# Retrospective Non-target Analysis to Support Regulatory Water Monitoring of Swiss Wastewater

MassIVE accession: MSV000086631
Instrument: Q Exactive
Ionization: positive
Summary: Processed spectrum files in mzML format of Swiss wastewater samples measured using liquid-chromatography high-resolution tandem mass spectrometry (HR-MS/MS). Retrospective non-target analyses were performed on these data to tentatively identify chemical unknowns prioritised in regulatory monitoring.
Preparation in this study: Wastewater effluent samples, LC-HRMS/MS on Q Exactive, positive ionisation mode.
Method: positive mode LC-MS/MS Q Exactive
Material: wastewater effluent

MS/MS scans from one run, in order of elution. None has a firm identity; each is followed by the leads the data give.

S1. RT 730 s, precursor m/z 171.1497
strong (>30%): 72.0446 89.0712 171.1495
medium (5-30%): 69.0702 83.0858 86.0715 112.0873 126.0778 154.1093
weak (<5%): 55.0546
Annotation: [M+H]+ of C9H18N2O; best candidate, uncertain: 3-Cyclohexyl-1,1-dimethylurea, CN(C)C(=O)NC1CCCCC1. (p = 0.59).
Peak assignments: 55.0546: C4H7+; 69.0702: C5H9+; 72.0446: C3H6NO+ (C6H13N lost); 83.0858: C6H11+ (C3H8N2O lost); 89.0712: C3H9N2O+ (C6H10 lost); 171.1495: C9H19N2O+ (precursor)
Structure candidates for C9H18N2O [M+H]+, most likely first: 3-Cyclohexyl-1,1-dimethylurea, CN(C)C(=O)NC1CCCCC1, p=0.59; something else, p=0.41

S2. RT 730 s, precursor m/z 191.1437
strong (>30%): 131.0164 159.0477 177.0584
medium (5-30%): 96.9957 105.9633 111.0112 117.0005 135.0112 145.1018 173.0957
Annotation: Tentative composition C13H19O+. Much of the strong signal is not assigned to this ion.

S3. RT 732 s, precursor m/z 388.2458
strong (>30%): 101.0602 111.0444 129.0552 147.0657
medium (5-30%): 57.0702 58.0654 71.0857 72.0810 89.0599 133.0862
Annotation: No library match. Candidate ion formulas, none certain: C18H34N3O6+, score 0.17. Low-mass fragments fit 147.0657 C6H11O4+, 133.0862 C6H13O3+, 129.0552 C6H9O3+, 111.0444 C6H7O2+, 101.0602 C5H9O2+, 89.0599 C4H9O2+, 72.0810 C4H10N+, 71.0857 C5H11+, 58.0654 C3H8N+, 57.0702 C4H9+.

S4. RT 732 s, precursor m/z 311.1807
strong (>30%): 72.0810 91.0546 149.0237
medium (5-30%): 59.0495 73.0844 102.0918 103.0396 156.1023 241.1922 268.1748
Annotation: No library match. No confident formula. Precursor loses HNCO to 268.1748. Low-mass fragments fit 156.1023 C8H14NO2+, 103.0396 C4H7O3+, 102.0918 C5H12NO+, 91.0546 C7H7+, 72.0810 C4H10N+, 59.0495 C3H7O+.

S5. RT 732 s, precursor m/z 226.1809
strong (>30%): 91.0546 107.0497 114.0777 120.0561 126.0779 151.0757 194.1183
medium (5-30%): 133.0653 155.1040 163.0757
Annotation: The ion is C13H24NO2+. A better scan would help confirm this. Much of the strong signal is not assigned to this ion.

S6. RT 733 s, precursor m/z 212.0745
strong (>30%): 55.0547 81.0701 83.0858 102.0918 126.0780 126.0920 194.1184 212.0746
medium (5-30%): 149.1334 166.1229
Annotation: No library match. No confident formula. Low-mass fragments fit 83.0858 C6H11+, 81.0701 C6H9+, 55.0547 C4H7+.

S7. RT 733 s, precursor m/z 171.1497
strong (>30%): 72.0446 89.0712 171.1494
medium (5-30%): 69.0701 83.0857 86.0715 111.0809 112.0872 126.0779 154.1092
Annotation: [M+H]+ of C9H18N2O; best candidate, uncertain: 3-Cyclohexyl-1,1-dimethylurea, CN(C)C(=O)NC1CCCCC1. (p = 0.62).
Peak assignments: 69.0701: C5H9+; 72.0446: C3H6NO+ (C6H13N lost); 83.0857: C6H11+ (C3H8N2O lost); 89.0712: C3H9N2O+ (C6H10 lost); 111.0809: C7H11O+ (C2H8N2 lost); 171.1494: C9H19N2O+ (precursor)
Structure candidates for C9H18N2O [M+H]+, most likely first: 3-Cyclohexyl-1,1-dimethylurea, CN(C)C(=O)NC1CCCCC1, p=0.62; something else, p=0.38

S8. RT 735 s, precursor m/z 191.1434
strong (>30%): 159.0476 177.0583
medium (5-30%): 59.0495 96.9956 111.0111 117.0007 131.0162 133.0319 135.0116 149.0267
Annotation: Tentative composition C13H19O+. Much of the strong signal is not assigned to this ion.

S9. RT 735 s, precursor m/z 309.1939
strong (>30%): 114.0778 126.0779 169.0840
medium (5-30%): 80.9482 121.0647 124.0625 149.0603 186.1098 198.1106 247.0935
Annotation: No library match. No confident formula. Low-mass fragments fit 121.0647 C8H9O+.

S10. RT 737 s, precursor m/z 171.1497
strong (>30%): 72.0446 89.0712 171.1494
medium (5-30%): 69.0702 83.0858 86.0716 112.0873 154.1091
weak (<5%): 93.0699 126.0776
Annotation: [M+H]+ of C9H18N2O; best candidate, uncertain: 3-Cyclohexyl-1,1-dimethylurea, CN(C)C(=O)NC1CCCCC1. (p = 0.61).
Peak assignments: 69.0702: C5H9+; 72.0446: C3H6NO+ (C6H13N lost); 83.0858: C6H11+ (C3H8N2O lost); 89.0712: C3H9N2O+ (C6H10 lost); 93.0699: C7H9+ (C2H10N2O lost); 171.1494: C9H19N2O+ (precursor)
Structure candidates for C9H18N2O [M+H]+, most likely first: 3-Cyclohexyl-1,1-dimethylurea, CN(C)C(=O)NC1CCCCC1, p=0.61; something else, p=0.39

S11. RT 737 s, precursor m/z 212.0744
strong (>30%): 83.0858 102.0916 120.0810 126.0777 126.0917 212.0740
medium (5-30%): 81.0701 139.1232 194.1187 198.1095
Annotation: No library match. No confident formula. Low-mass fragments fit 120.0810 C8H10N+, 83.0858 C6H11+, 81.0701 C6H9+.

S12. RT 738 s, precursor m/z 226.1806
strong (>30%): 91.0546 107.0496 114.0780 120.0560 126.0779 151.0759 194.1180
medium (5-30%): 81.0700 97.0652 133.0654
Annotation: The ion is C13H24NO2+. A better scan would help confirm this.

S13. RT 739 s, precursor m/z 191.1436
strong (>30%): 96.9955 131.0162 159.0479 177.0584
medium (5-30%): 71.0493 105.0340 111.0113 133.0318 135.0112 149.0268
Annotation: Tentative composition C13H19O+. Much of the strong signal is not assigned to this ion.

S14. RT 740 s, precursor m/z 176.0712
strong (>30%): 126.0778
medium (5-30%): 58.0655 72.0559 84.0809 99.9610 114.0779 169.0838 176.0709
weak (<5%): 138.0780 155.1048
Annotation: The ion is C10H10NO2+. A better scan would help confirm this. Much of the strong signal is not assigned to this ion.

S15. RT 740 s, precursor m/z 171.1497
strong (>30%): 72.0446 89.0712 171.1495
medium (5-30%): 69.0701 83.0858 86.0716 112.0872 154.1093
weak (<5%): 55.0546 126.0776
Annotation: [M+H]+ of C9H18N2O; best candidate, uncertain: 3-Cyclohexyl-1,1-dimethylurea, CN(C)C(=O)NC1CCCCC1. (p = 0.61).
Peak assignments: 55.0546: C4H7+; 69.0701: C5H9+; 72.0446: C3H6NO+ (C6H13N lost); 83.0858: C6H11+ (C3H8N2O lost); 89.0712: C3H9N2O+ (C6H10 lost); 171.1495: C9H19N2O+ (precursor)
Structure candidates for C9H18N2O [M+H]+, most likely first: 3-Cyclohexyl-1,1-dimethylurea, CN(C)C(=O)NC1CCCCC1, p=0.61; something else, p=0.39
